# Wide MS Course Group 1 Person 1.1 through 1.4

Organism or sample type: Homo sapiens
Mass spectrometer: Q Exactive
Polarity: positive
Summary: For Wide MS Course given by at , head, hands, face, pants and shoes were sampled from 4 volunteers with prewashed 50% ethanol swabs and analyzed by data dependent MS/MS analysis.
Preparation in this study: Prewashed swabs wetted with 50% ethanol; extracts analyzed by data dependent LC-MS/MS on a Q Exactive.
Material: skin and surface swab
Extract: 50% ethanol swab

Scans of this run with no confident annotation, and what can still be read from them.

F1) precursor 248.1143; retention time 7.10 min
> 60 % at m/z 161.0821 [C8H9N4+ (C3H5NO2 lost)],179.0927 [C8H11N4O+ (C3H3NO lost)].
25–60 % at m/z 124.0870 [C6H10N3+ (C5H4N2O2 lost)],137.0822 [C6H9N4+ (C5H5NO2 lost)].
5–25 % at m/z 91.0557,95.0618,110.0730,112.0886,120.0569,136.0888,138.1041,162.0881,165.0794,180.0985,189.1154,202.1121,207.0906,220.1190 [C10H14N5O+ (CO lost)].
Assignment: Ion formula probably C11H14N5O2+. (p = 0.61)

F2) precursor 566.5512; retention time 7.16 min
> 60 % at m/z 264.2680.
25–60 % at m/z 236.2371.
5–25 % at m/z 95.0866,158.9652,226.9544,237.2448,250.2566,252.2723,265.2724,282.2839,292.3006,310.3156,548.5496.
≤ 5 % at m/z 81.0709,82.0666,87.0930,90.9779,109.1024.
Assignment: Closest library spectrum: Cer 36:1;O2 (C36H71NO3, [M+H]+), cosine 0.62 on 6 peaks; too weak to name it. Ranked ion formulas (unconfirmed): C36H72NO3+ 0.47.

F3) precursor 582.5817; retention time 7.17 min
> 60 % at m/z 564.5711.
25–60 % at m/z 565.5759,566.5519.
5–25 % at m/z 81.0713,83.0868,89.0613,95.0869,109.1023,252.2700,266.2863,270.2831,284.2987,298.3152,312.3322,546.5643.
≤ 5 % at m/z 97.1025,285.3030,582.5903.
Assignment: C37H76NO3+; most likely C37H75NO3 as [M+H]+. No structure assigned.

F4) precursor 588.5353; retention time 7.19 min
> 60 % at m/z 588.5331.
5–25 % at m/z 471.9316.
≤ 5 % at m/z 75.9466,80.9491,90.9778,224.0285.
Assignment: Likely inorganic or metal-containing ion. (p = 0.65)

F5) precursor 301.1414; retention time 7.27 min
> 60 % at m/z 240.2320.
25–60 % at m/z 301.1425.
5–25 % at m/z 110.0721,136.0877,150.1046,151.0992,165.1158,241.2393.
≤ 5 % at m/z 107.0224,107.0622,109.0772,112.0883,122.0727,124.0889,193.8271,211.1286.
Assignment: Ion formula C16H22NaO4+; adduct and structure open. Another ion of the same compound would help confirm this. Some main peaks are unassigned, so the spectrum may be mixed.

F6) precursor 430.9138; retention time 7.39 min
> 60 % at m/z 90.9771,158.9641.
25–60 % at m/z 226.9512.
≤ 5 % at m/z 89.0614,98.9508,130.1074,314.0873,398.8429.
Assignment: Likely salt cluster ion: C6H6O12Na7+. (p = 0.84)

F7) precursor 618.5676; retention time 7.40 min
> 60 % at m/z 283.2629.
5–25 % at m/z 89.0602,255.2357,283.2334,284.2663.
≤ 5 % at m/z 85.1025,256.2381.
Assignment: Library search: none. Ranked ion formulas (unconfirmed): C36H76NO6+ 0.55. If right, neutral C36H72O6, [M+NH4]+. Fragments with one fitting formula: 89.0602 C4H9O2+.

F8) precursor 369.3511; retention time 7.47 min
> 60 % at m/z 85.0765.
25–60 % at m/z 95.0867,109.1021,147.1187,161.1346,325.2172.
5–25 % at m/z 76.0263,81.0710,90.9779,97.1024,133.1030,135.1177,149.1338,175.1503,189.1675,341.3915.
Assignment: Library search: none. No formula scored well. Fragments with one fitting formula: 135.1177 C10H15+, 85.0765 C4H9N2+.

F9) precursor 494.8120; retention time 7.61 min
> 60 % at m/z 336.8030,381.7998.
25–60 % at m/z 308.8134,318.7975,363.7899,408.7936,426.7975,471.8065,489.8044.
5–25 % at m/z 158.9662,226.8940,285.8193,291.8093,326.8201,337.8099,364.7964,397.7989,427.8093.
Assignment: Likely inorganic or metal-containing ion. (p = 0.80)

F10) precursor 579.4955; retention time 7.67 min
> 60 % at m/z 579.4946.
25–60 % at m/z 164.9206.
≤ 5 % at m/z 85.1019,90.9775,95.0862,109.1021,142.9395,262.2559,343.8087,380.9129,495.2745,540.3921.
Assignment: Ion formula probably C34H68NaO5+. Another ion of the same compound would help confirm this.

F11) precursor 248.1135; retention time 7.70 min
> 60 % at m/z 124.0870 [C6H10N3+ (C5H4N2O2 lost)],137.0821 [C6H9N4+ (C5H5NO2 lost)],161.0822 [C8H9N4+ (C3H5NO2 lost)],179.0926 [C8H11N4O+ (C3H3NO lost)].
5–25 % at m/z 95.0617,109.0774,110.0728,111.0932,112.0881,136.0887,148.0881,162.0883,163.1001,165.0794 [C9H11NO2+•],165.1152,202.1112,207.0904,220.1189 [C10H14N5O+ (CO lost)].
Assignment: Ion formula probably C11H14N5O2+. (p = 0.61)

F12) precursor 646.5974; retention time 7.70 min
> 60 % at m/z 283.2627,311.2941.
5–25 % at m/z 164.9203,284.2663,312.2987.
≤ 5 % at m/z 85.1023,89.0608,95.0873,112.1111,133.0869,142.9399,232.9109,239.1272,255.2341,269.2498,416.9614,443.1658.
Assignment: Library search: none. Ranked ion formulas (unconfirmed): C38H80NO6+ 0.51. If right, neutral C38H76O6, [M+NH4]+. Under C38H80NO6+: fragment formulas: 311.2941 C20H39O2+, 283.2627 C18H35O2+.

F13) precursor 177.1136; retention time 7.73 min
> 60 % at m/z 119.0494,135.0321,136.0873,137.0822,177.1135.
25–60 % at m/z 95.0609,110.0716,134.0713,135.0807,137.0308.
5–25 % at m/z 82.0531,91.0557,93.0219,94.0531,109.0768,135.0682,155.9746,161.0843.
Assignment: Ion formula C9H13N4+; adduct and structure open. This scan alone may not settle the call.

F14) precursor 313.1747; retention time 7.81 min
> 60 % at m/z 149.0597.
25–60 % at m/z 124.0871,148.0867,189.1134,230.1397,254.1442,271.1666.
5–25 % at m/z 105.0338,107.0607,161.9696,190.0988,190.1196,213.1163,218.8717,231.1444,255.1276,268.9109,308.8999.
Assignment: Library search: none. No formula scored well. Fragments with one fitting formula: 148.0867 C8H10N3+, 107.0607 C6H7N2+.

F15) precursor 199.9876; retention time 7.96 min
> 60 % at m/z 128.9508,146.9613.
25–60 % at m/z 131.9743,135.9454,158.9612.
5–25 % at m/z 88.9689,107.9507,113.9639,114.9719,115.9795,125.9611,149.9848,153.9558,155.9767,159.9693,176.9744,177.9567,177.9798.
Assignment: Likely inorganic or metal-containing ion. (p = 0.80)

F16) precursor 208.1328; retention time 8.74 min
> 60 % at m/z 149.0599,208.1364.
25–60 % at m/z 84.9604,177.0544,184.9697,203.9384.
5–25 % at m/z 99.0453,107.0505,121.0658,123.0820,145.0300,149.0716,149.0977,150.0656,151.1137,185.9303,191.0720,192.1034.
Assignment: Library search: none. No formula scored well. Losses from the precursor: C3H9N to 149.0599.
